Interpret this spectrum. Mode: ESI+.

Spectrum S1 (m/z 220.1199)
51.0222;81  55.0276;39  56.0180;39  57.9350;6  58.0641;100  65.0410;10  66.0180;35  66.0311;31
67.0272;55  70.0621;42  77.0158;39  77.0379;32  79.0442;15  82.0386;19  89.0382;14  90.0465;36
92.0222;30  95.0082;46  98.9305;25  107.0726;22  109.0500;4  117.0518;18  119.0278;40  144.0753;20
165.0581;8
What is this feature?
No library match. No confident formula. By mass alone: 58.0641 C3H8N+, 55.0276 C2H3N2+. RT 44 s.

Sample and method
Sample origin: Antarctic bacteria
Acquired on: Agilent QTOF
Preparation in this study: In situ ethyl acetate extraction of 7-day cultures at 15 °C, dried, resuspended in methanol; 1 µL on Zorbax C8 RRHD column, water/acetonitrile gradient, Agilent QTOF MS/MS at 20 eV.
Medium: ISP4
Dataset: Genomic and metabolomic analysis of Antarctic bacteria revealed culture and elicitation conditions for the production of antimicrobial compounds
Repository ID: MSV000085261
